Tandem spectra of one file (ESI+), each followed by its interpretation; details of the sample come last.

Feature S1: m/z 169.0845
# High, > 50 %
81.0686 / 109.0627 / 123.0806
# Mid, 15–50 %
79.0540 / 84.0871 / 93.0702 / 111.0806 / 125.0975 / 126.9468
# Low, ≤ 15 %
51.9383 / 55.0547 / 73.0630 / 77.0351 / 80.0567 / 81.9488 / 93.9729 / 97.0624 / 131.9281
Ion C9H13O3+, likely [M+H]+ of C9H12O3; structure open. Some main peaks are unassigned, so the spectrum may be mixed. Retention time: 18.1 min.

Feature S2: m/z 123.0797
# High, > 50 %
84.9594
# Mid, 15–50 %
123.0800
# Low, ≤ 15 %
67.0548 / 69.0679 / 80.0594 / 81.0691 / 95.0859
Ion formula probably C8H11O+. The call may need more than this one scan. Retention time: 18.0 min.

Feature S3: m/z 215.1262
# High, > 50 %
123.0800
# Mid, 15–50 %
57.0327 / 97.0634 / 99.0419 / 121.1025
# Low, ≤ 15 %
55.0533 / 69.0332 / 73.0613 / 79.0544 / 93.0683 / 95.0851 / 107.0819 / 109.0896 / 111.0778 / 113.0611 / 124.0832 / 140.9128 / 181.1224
Ion formula probably C11H19O4+. The call may need more than this one scan. Confidence 0.84. Retention time: 18.0 min.
Assigned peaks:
- 55.0533 = C4H7+ loss of C7H12O4
- 57.0327 = C3H5O+ loss of C8H14O3
- 69.0332 = C4H5O+ loss of C7H14O3
- 79.0544 = C6H7+ loss of C5H12O4
- 95.0851 = C7H11+ loss of C4H8O4
- 97.0634 = C6H9O+ loss of C5H10O3
- 123.0800 = C8H11O+ loss of C3H8O3

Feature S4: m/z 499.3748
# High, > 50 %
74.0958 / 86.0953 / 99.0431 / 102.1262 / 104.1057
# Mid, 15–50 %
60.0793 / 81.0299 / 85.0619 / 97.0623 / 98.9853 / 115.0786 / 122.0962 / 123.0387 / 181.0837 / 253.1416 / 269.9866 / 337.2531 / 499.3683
Low-mass fragments fit 122.0962 C8H12N+, 104.1057 C5H14NO+, 86.0953 C5H12N+, 74.0958 C4H12N+. No confident formula. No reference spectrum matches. Retention time: 18.0 min.

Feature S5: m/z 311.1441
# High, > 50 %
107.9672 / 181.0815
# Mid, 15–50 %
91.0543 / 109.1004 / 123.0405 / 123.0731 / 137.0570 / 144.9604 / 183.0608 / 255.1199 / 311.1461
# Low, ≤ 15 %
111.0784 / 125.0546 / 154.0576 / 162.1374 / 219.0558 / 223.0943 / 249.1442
Low-mass fragments fit 109.1004 C8H13+, 91.0543 C7H7+. No confident formula. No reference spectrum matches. Retention time: 18.2 min.

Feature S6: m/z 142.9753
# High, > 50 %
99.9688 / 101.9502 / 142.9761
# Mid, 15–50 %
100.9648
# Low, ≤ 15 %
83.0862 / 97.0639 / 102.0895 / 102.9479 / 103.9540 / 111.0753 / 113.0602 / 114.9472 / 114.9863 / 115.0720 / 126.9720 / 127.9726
Neutral losses: C2H2O to 100.9648, HNCO to 99.9688. No confident formula. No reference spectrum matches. Retention time: 18.1 min.

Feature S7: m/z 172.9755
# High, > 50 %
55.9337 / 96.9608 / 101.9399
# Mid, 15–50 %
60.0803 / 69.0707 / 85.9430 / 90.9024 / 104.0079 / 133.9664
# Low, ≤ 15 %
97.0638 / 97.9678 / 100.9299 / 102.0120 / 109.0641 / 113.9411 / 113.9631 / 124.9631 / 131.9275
No confident formula. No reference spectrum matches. Retention time: 18.4 min.

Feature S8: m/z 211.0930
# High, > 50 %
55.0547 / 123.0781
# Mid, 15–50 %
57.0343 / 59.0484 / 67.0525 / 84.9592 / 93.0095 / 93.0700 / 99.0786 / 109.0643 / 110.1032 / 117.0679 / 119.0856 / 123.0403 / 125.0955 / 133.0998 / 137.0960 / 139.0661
Ion formula probably C9H16NaO4+. Confidence 0.68. Retention time: 18.1 min.
Assigned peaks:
- 55.0547 = C4H7+ loss of C5H9NaO4
- 57.0343 = C3H5O+ loss of C6H11NaO3
- 59.0484 = C3H7O+ loss of C6H9NaO3
- 93.0700 = C7H9+ loss of C2H7NaO4
- 109.0643 = C7H9O+ loss of C2H7NaO3
- 119.0856 = C9H11+ loss of H5NaO4
- 123.0403 = C5H8NaO2+ loss of C4H8O2
- 123.0781 = C6H12NaO+ loss of C3H4O3
- 125.0955 = C8H13O+ loss of CH3NaO3
- 137.0960 = C9H13O+ loss of H3NaO3

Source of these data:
Study organism: Homo sapiens
MS platform: 6545 Q-TOF LC/MS
Preparation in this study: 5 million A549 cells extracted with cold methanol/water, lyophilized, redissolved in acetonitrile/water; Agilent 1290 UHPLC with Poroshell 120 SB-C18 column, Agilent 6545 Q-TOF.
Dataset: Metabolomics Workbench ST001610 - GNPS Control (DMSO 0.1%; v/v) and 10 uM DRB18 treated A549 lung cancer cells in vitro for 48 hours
